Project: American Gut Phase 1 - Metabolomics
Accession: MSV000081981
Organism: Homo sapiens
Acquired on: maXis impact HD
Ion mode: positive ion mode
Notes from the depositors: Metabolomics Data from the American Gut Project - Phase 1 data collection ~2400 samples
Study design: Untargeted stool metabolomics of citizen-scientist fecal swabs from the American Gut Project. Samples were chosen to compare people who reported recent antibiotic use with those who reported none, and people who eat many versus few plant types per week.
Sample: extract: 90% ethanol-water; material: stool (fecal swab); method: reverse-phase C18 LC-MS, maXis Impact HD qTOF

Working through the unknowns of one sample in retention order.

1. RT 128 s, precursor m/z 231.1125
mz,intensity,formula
102.063,10,
130.064,11,
131.053,9,
144.085,9,
145.083,19,
158.097,100,C11H12N+ (loss of C2H3NO2)
168.084,15,
188.071,15,C11H10NO2+ (loss of C2H5N)
210.129,9,
231.114,20,C13H15N2O2+ precursor
What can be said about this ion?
C13H15N2O2+; most likely C13H14N2O2 as [M+H]+. No structure assigned.

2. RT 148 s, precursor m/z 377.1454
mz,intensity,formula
145.075,4,
172.089,9,C12H12O+•
186.057,4,
198.067,5,
243.088,49,C12H11N4O2+
244.092,6,
340.173,3,
344.981,4,
359.134,7,C17H19N4O5+ (loss of H2O)
377.145,100,C17H21N4O6+ precursor
Annotation?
[M+H]+ of C17H20N4O6; best candidate, uncertain: Riboflavin, Cc1cc2nc3c(=O)[nH]c(=O)nc-3n(CC(O)C(O)C(O)CO)c2cc1C. Class: Pteridines and derivatives.
Candidates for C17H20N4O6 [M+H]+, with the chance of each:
  Riboflavin, Cc1cc2nc3c(=O)[nH]c(=O)nc-3n(CC(O)C(O)C(O)CO)c2cc1C 0.63
  Cc1cc2nc3[nH]c(=O)n(CC(O)C(O)C(O)CO)c(=O)c3nc2cc1C 0.07
  Cc1cccc2c1nc1c(=O)n(C)c(=O)nc-1n2CC(O)C(O)C(O)CO 0.06
  Cc1cc(CC(O)C(O)C(O)CO)c2nc3[nH]c(=O)[nH]c(=O)c3nc2c1C 0.06
  Cc1cc2nc3c(=O)[nH]c(=O)[nH]c3nc2cc1CCC(O)C(O)C(O)CO 0.04
  none of these 0.14

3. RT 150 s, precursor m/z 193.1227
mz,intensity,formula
105.070,18,C8H9+ (loss of C4H8O2)
108.046,15,
115.088,12,
131.084,12,
133.100,100,C10H13+ (loss of C2H4O2)
135.043,17,
146.053,16,
149.091,10,
168.945,10,
193.125,29,C12H17O2+ precursor
Identity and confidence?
C12H17O2+; most likely C12H16O2 as [M+H]+. No structure assigned. This scan alone may not settle the call.

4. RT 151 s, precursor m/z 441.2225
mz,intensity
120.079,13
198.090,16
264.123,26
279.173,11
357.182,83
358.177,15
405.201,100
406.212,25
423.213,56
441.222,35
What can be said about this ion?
Neutral losses: H2O to 423.213, 2 H2O to 405.201. Tentative formulas, best first: C21H33N2O8+ (79% of fragment height). Top candidate: [M+H]+ of C21H32N2O8. If C21H33N2O8+: fragments: 423.213 C21H31N2O7+, 405.201 C21H29N2O6+, 357.182 C20H25N2O4+, 279.173 C20H23O+, 264.123 C14H18NO4+, 198.090 C13H12NO+.

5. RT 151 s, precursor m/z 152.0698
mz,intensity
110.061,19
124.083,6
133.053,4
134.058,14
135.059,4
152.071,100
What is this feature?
C8H10NO2+; most likely C8H9NO2 as [M+H]+. No structure assigned.

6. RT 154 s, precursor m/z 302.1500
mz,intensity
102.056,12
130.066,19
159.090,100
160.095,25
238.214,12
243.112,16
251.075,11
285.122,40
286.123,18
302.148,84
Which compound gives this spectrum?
Low-mass fragments fit 130.066 C9H8N+, 102.056 C4H8NO2+.

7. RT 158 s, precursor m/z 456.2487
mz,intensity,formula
147.045,18,C9H7O2+
163.040,16,
206.116,22,
207.114,9,C11H15N2O2+
222.109,13,C7H16N3O5+
223.146,9,
277.195,17,C21H25+
294.220,13,C18H30O3+•
310.212,15,C16H28N3O3+
456.249,100,C25H34N3O5+ precursor
What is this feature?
Best ion formula, uncertain: C25H34N3O5+.

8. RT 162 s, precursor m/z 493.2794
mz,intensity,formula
119.049,3,C8H7O+
120.057,5,C8H8O+•
155.117,6,C8H15N2O+
229.200,6,
251.069,9,
265.084,22,C15H11N3O2+•
266.089,5,
464.254,4,C27H34N3O4+ (loss of CH3N)
473.261,5,
493.281,100,C28H37N4O4+ precursor
Identity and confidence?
[M+H]+ of C28H36N4O4; a weak lead is O=C1CC2NCCCNCCCCN(CCCN1)C(=O)C1c3c(cccc32)OC1c1ccc(O)cc1 or something close to it.
Candidates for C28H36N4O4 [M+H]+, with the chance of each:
  O=C1C2c3cc(ccc3OC2c2ccc(O)cc2)C2CC(O)=NCCCN1CCCCNCCCN2 0.27
  O=C1CC2NCCCNCCCCN(CCCN1)C(=O)C=Cc1ccc(O)c(c1)Oc1ccc2cc1 0.15
  O=C1CC2NCCCNCCCCN(CCCN1)C(=O)C1c3c(cccc32)OC1c1ccc(O)cc1 0.14
  none of these 0.44

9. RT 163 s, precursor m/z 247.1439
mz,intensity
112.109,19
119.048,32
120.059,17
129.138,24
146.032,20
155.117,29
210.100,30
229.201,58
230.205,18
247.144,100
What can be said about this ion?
Best ion formula, uncertain: C14H19N2O2+. This scan alone may not settle the call.

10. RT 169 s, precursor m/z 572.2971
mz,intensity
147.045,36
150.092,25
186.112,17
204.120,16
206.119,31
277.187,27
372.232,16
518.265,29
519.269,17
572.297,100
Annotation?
Neutral losses: 3 H2O to 518.265. Low-mass fragments fit 150.092 C9H12NO+.

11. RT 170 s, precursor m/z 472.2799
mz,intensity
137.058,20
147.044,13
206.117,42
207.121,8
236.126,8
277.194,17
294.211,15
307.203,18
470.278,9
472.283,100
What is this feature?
Unassigned.

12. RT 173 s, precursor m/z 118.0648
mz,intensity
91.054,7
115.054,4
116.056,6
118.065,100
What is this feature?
Ion formula C8H8N+; adduct and structure open.

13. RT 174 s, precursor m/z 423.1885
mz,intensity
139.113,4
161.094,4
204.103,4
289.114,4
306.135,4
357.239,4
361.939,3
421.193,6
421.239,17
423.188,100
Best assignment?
Ion formula C22H28N2NaO5+; adduct and structure open. Another ion of the same compound would help confirm this.

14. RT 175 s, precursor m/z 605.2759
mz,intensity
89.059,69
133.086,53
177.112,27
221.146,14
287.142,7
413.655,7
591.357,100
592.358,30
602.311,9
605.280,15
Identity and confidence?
Low-mass fragments fit 133.086 C6H13O3+, 89.059 C4H9O2+.

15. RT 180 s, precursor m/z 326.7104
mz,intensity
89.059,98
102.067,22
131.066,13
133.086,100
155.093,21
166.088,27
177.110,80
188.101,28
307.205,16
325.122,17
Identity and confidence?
Low-mass fragments fit 89.059 C4H9O2+.

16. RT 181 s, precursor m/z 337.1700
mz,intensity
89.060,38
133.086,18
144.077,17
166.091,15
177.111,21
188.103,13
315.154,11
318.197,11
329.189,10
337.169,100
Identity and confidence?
Low-mass fragments fit 89.060 C4H9O2+.

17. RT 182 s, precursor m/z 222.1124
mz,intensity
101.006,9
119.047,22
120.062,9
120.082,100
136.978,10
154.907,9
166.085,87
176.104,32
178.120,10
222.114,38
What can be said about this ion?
Ion formula C12H16NO3+; adduct and structure open. This scan alone may not settle the call.

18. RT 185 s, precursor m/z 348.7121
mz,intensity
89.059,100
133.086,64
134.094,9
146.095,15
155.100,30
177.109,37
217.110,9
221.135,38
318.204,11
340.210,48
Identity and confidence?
Low-mass fragments fit 89.059 C4H9O2+.

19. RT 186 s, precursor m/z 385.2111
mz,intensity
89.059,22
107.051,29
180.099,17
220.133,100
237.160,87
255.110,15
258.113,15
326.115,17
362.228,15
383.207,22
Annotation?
Low-mass fragments fit 89.059 C4H9O2+.

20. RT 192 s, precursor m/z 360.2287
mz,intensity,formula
146.097,7,C10H12N+
166.085,9,
180.101,9,
188.108,8,C12H14NO+
206.118,100,C12H16NO2+
207.121,17,
218.117,23,C13H16NO2+
235.145,86,C13H19N2O2+
236.142,6,
360.228,73,C20H30N3O3+ precursor
Which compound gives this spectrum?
Best ion formula, uncertain: C20H30N3O3+. This scan alone may not settle the call.

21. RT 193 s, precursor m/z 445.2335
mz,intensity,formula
131.072,5,
133.101,4,C10H13+
137.059,45,C8H9O2+
179.076,5,
250.142,28,
251.139,7,C13H19N2O3+
267.168,24,
417.758,5,
443.246,7,
445.233,100,C24H33N2O6+ precursor
Which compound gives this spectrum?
C24H33N2O6+; most likely C24H32N2O6 as [M+H]+. No structure assigned.
Candidates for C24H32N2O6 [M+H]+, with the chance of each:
  JBIR-94, COc1cc(CCC(=O)NCCCCNC(=O)CCc2ccc(O)c(OC)c2)ccc1O 0.38
  none of these 0.62

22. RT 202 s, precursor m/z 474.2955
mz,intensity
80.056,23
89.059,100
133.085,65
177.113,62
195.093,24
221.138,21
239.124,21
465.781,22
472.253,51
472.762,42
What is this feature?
Unassigned.

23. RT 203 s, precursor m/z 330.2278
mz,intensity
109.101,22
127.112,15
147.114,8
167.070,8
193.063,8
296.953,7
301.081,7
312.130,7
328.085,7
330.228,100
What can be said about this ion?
Best ion formula, uncertain: C17H32NO5+.

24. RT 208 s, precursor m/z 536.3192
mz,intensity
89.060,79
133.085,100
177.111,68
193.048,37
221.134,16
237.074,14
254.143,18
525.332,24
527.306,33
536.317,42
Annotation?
Low-mass fragments fit 89.060 C4H9O2+.

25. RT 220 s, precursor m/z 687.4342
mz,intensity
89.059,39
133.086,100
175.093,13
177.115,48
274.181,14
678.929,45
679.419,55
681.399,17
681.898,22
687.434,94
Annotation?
Low-mass fragments fit 89.059 C4H9O2+.

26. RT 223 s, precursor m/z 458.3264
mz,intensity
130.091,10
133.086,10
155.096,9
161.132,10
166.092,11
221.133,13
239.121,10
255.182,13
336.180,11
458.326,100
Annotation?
Best ion formula, uncertain: C28H44NO4+.

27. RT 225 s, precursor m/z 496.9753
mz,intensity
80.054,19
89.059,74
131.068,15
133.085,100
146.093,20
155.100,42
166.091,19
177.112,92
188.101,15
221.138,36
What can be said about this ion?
Low-mass fragments fit 89.059 C4H9O2+.

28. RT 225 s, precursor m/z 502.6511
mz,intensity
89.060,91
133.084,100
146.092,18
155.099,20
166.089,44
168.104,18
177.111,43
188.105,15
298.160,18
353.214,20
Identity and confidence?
Low-mass fragments fit 146.092 C5H12N3O2+, 89.060 C4H9O2+.

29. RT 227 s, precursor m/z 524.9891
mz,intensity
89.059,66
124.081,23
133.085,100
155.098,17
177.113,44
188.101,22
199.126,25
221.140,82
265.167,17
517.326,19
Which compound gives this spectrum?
Low-mass fragments fit 89.059 C4H9O2+.

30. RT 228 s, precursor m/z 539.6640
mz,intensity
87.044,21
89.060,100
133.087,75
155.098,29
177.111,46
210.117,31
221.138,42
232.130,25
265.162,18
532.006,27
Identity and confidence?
Low-mass fragments fit 133.087 C6H13O3+, 89.060 C4H9O2+, 87.044 C4H7O2+.

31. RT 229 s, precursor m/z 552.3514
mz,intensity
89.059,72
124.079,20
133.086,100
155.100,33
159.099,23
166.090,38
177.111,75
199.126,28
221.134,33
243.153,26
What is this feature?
Best ion formula, uncertain: C30H50NO8+. This scan alone may not settle the call.

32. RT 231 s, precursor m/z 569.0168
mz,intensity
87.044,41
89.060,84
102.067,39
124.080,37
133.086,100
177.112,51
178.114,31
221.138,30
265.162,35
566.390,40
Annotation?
Low-mass fragments fit 89.060 C4H9O2+, 87.044 C4H7O2+.

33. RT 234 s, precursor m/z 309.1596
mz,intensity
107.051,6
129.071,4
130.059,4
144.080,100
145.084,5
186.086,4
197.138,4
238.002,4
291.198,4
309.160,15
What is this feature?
C19H21N2O2+; most likely C19H20N2O2 as [M+H]+. No structure assigned.

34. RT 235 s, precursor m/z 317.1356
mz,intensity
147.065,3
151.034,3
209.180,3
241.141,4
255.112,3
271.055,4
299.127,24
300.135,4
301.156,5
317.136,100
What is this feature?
Best ion formula, uncertain: C16H22NaO5+.
